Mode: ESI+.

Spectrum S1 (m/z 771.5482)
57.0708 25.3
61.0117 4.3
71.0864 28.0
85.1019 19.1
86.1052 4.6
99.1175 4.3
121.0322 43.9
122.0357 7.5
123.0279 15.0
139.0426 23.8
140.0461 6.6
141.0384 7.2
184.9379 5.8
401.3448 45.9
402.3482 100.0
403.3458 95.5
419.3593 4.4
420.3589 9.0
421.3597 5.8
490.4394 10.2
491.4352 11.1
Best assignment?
Best ion formula, uncertain: C52H76KO2+. This ion alone may not settle the call. RT 40.4 min.

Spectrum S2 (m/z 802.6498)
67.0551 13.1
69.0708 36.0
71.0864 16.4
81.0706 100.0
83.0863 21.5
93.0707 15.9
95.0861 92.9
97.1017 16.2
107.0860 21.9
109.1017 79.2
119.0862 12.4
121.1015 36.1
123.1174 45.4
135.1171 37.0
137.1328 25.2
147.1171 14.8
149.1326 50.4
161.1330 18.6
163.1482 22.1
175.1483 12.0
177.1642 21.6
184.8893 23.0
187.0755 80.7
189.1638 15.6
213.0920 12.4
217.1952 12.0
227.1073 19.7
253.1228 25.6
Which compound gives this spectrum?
Low-mass fragments fit 161.1330 C12H17+, 147.1171 C11H15+, 137.1328 C10H17+, 135.1171 C10H15+, 123.1174 C9H15+, 121.1015 C9H13+, 119.0862 C9H11+, 109.1017 C8H13+, 107.0860 C8H11+, 97.1017 C7H13+, 95.0861 C7H11+, 93.0707 C7H9+, 83.0863 C6H11+, 81.0706 C6H9+. Formula: undetermined. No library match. RT 40.5 min.

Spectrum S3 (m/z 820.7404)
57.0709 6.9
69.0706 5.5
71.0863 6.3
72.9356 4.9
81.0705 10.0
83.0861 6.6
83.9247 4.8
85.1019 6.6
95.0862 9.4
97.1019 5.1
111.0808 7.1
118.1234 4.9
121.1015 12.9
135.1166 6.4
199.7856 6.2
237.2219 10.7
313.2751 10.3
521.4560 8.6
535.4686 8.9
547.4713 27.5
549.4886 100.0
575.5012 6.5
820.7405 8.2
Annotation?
The ion is C51H98NO6+. RT 40.7 min.

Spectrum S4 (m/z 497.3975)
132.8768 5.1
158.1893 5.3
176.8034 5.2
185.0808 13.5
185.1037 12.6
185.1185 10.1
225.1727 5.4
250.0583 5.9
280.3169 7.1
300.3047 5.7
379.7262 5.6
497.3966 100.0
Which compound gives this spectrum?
The ion is C31H54NaO3+. This ion alone may not settle the call. RT 40.7 min.

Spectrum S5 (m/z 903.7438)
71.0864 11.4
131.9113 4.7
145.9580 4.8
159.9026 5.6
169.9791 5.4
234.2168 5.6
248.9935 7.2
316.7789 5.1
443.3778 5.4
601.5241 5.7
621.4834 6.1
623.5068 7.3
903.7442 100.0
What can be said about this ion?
The ion is C57H100NaO6+. This ion alone may not settle the call. RT 41.0 min.

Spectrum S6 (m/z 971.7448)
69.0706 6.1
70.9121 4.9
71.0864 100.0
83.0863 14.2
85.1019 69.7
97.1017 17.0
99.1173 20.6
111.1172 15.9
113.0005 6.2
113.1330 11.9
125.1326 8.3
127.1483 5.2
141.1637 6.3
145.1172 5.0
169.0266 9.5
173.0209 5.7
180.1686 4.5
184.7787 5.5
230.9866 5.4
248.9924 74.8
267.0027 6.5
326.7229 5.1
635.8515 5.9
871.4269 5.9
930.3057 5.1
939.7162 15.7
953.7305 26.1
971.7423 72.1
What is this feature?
Low-mass fragments fit 127.1483 C9H19+, 113.1330 C8H17+, 111.1172 C8H15+, 99.1173 C7H15+, 97.1017 C7H13+, 85.1019 C6H13+, 83.0863 C6H11+, 69.0706 C5H9+. Formula: undetermined. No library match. RT 41.1 min.

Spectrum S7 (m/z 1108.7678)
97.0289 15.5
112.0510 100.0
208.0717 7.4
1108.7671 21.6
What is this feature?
Low-mass fragments fit 112.0510 C4H6N3O+, 97.0289 C5H5O2+. Formula: undetermined. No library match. RT 41.1 min.

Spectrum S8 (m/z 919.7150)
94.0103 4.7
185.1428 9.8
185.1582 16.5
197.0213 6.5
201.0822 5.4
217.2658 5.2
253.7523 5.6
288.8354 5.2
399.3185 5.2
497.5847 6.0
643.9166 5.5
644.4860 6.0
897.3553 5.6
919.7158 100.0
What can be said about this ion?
The ion is C57H100KO6+. This ion alone may not settle the call. RT 41.2 min.

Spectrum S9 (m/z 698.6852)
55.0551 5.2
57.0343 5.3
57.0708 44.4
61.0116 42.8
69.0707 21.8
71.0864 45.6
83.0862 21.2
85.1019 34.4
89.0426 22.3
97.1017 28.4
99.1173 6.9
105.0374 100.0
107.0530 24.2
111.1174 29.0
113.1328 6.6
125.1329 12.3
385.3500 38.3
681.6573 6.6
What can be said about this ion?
Low-mass fragments fit 125.1329 C9H17+, 113.1328 C8H17+, 111.1174 C8H15+, 99.1173 C7H15+, 97.1017 C7H13+, 85.1019 C6H13+, 83.0862 C6H11+. Formula: undetermined. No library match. RT 41.3 min.

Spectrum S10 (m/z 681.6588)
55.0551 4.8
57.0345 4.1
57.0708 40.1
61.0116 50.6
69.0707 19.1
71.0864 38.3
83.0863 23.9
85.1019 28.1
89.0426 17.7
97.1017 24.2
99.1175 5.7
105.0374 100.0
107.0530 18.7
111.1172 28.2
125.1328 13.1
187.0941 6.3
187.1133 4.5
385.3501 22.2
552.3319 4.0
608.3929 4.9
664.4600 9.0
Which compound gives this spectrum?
Low-mass fragments fit 125.1328 C9H17+, 111.1172 C8H15+, 99.1175 C7H15+, 97.1017 C7H13+, 85.1019 C6H13+, 83.0863 C6H11+. Formula: undetermined. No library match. RT 41.3 min.

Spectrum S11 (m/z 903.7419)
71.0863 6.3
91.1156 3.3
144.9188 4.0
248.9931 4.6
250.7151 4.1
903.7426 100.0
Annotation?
The ion is C57H100NaO6+. This ion alone may not settle the call. RT 41.4 min.

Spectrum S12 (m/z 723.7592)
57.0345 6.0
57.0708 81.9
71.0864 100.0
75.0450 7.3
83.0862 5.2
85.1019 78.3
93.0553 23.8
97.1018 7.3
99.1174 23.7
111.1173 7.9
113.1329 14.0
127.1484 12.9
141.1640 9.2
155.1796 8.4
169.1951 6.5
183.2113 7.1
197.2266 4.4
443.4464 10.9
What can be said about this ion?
Likely formula C48H98O3 ([M+H]+, ion C48H99O3+). Confidence 0.86. RT 41.5 min.
Chance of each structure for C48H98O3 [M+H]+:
- CC(C)CCCC(C)CCCC(C)CCCC(C)CCCC(C)CCOC(CO)COCCC(C)CCCC(C)CCCC(C)CCCC(C)C (10%)
- CC(C)CCCC(C)CCCC(C)CCCC(C)CCCC(C)CCOCC(CO)OCCC(C)CCCC(C)CCCC(C)CCCC(C)C (in silico) (3%)
- something else (87%)
Fragment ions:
- 197.2266 C14H29+
- 183.2113 C13H27+
- 169.1951 C12H25+
- 155.1796 C11H23+
- 141.1640 C10H21+
- 127.1484 C9H19+
- 113.1329 C8H17+
- 111.1173 C8H15+
- 99.1174 C7H15+
- 97.1018 C7H13+
- 93.0553 C3H9O3+
- 85.1019 C6H13+
- 83.0862 C6H11+
- 75.0450 C3H7O2+
- 71.0864 C5H11+
- 57.0708 C4H9+
- 57.0345 C3H5O+

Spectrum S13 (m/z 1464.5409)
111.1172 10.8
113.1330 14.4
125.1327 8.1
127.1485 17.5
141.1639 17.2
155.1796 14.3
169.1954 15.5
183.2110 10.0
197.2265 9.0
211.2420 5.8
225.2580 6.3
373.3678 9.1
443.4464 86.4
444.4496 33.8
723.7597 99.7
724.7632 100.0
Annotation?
Low-mass fragments fit 169.1954 C12H25+, 127.1485 C9H19+, 125.1327 C9H17+, 113.1330 C8H17+, 111.1172 C8H15+. Formula: undetermined. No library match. RT 41.6 min.

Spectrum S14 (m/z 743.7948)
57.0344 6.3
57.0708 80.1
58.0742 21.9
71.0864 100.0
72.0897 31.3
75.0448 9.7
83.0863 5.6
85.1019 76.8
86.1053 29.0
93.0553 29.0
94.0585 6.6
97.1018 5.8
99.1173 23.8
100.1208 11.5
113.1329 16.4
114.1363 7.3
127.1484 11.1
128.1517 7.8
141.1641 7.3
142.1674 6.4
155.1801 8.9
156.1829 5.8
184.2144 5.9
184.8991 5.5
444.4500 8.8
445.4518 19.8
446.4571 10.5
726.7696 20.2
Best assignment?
Precursor loses NH3 to 726.7696. Low-mass fragments fit 155.1801 C11H23+, 141.1641 C10H21+, 127.1484 C9H19+, 113.1329 C8H17+, 99.1173 C7H15+, 97.1018 C7H13+, 93.0553 C3H9O3+, 85.1019 C6H13+, 83.0863 C6H11+, 75.0448 C3H7O2+. Formula: undetermined. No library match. RT 41.6 min.

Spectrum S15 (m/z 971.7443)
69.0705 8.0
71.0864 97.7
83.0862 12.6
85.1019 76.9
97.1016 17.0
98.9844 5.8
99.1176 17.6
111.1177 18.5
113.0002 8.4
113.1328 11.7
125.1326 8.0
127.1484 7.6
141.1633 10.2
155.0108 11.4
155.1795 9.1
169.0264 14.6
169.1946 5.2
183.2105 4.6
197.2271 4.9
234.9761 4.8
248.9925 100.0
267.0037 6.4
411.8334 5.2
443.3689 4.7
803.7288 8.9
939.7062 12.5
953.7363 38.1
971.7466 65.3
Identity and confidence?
Precursor loses H2O to 953.7363. Low-mass fragments fit 127.1484 C9H19+, 125.1326 C9H17+, 113.1328 C8H17+, 111.1177 C8H15+, 99.1176 C7H15+, 97.1016 C7H13+, 85.1019 C6H13+, 83.0862 C6H11+, 69.0705 C5H9+. Formula: undetermined. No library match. RT 41.7 min.

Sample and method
Species: Halapricum desulfurican
Instrument: Q Exactive
Study design: Intact polar lipids of haloarchaea isolated from hypersaline lakes were profiled by LC-MS/MS. Each species or strain was run once, so the design compares organisms without replicates.
This injection: strain: HSR12-1; material: archaeal cells, intact polar lipids
Data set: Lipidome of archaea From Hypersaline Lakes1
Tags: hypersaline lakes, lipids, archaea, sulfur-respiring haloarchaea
